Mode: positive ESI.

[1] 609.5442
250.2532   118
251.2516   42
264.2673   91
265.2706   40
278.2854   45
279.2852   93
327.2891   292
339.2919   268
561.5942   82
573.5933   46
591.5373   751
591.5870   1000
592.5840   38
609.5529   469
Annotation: Ion formula probably C38H73O5+. Another ion of the same compound would help confirm this. Retention 8.2 min.

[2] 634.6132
250.2536   290 C17H32N+
264.2679   123 C18H34N+
268.2653   41 C17H34NO+
342.3096   43
586.5977   33
598.5940   100 C41H76NO+ (2 H2O lost)
616.5435   52
616.6036   1000 C41H78NO2+ (H2O lost)
634.6141   358 C41H80NO3+ (precursor)
Annotation: Ion C41H80NO3+, likely [M+H]+ of C41H79NO3; structure open. Likely class: Sphingolipids. Confidence 0.98. Retention 8.2 min.

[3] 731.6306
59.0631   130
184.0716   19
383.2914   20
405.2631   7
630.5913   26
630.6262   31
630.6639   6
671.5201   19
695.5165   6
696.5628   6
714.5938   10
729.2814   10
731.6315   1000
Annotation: Ion formula C45H83N2O5+; adduct and structure open. Another ion of the same compound would help confirm this. Retention 8.4 min.

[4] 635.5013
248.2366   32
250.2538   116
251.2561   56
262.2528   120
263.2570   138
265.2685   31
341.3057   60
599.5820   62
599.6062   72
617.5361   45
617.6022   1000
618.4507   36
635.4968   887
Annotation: Ion formula C37H72KO5+; adduct and structure open. Another ion of the same compound would help confirm this. Retention 8.4 min.

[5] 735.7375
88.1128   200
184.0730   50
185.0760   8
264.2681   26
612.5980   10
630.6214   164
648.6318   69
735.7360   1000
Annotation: Tentative formulas, best first: C47H95N2O3+ (score 0.17, explains 50%). Fragments with one fitting formula: 88.1128 C5H14N+. Retention 8.5 min.

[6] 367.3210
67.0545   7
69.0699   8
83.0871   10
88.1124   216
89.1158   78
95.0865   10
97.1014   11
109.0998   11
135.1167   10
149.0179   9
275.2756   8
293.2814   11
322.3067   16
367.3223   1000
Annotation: Fragments with one fitting formula: 97.1014 C7H13+, 88.1124 C5H14N+. Retention 8.5 min.

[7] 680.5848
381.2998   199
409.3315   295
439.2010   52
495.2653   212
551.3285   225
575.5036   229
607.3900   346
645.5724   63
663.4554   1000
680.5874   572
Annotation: Ion formula C41H78NO6+; adduct and structure open. Some main peaks are unassigned, so the spectrum may be mixed. Retention 8.5 min.

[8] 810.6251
184.0738   31 C10H11NNaO+
271.2387   9
350.3849   7
363.2908   117 C23H39O3+
448.3553   111 C29H47NNaO+
486.2981   6
493.4201   9 C29H58NaO4+
521.4570   34
523.4598   7
547.4711   8
549.4819   18 C33H66NaO4+
565.4725   10
575.5112   9
605.5506   7
627.5352   9
669.6188   46
750.5353   9
751.5205   15
775.6863   15
793.7012   23
810.6270   1000 C48H85NNaO7+ (precursor)
Annotation: Ion formula probably C48H85NNaO7+. Another ion of the same compound would help confirm this. Confidence 0.72. Retention 8.5 min.

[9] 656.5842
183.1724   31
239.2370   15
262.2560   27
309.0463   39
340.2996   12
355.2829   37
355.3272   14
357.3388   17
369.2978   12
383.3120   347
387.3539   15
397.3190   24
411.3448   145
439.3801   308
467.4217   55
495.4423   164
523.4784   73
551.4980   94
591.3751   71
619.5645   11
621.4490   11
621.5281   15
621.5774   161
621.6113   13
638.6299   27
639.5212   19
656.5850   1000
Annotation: Ion formula probably C39H78NO6+. This scan alone may not settle the call. Retention 8.7 min.

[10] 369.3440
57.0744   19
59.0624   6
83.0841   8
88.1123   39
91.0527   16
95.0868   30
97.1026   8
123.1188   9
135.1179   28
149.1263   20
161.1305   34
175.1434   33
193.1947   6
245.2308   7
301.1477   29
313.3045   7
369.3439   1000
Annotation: Fragments with one fitting formula: 135.1179 C10H15+, 88.1123 C5H14N+. Retention 8.9 min.

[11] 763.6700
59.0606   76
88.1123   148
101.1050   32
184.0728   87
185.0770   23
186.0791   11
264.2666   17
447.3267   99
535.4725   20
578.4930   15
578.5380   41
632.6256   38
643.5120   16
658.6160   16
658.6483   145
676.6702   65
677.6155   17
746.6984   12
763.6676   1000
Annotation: Fragments with one fitting formula: 88.1123 C5H14N+, 59.0606 C2H7N2+. Retention 8.9 min.

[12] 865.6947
547.4720   104
548.4746   207
549.4908   30 C35H65O4+
550.4909   45
573.4840   16
574.4952   30
575.5039   180
576.5080   384
578.5185   18
601.5100   14
602.5228   24
603.5312   17
604.5355   38
812.7161   19
830.7300   318
848.7430   121
865.6949   1000 C53H94NaO7+ (precursor)
Annotation: Ion formula probably C53H94NaO7+. Retention 9.1 min.

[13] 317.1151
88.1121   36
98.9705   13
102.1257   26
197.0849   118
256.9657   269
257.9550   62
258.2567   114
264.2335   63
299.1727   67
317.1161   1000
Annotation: Ion formula C16H22KO4+; adduct and structure open. Another ion of the same compound would help confirm this. Retention 9.1 min.

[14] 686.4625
149.0225   216 C8H5O3+
167.0328   53 C8H7O4+
205.0857   93 C12H13O3+
261.1476   50 C16H21O3+
279.1606   316 C16H23O4+
320.3303   71 C22H42N+
369.3521   108 C27H45+
391.2840   1000 C24H39O4+
408.3142   65
651.6046   260
668.6653   47
669.6154   84
Annotation: Ion formula probably C40H64NO8+. Another ion of the same compound would help confirm this. Confidence 0.64. Retention 9.2 min.

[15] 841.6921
523.4670   12 C31H64NaO4+
524.4749   17
549.4850   114
550.4911   202
551.5026   111
552.5064   198
559.4393   9 C35H59O5+
568.5047   9
577.5173   11
578.5248   31
579.5255   15
580.5301   22
603.5407   8
806.7352   54
824.7444   84
841.6932   1000 C51H94NaO7+ (precursor)
Annotation: Ion formula probably C51H94NaO7+. Retention 9.3 min.

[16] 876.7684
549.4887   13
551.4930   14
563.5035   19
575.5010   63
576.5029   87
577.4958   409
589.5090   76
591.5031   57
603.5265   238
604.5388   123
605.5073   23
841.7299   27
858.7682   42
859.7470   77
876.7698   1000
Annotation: Ion formula probably C54H102NO7+. This scan alone may not settle the call. Retention 9.5 min.

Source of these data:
Study design: Lipidomics of HuH-7_Lok liver cells with stable overexpression of NAFLD-associated genes (TM6SF2 wild type and E167K variant) or antisense knockdown, grown in delipidated serum medium and loaded with oleic acid. The design compares variant and wild-type overexpression with vector controls, and knockdown with scrambled controls.
Sample metadata: run type: pooled QC; method: positive mode QTOF
Project: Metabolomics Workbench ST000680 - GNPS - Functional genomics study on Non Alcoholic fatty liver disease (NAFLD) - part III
Keywords: Metabolomics Workbench, ST000680, MS analysis
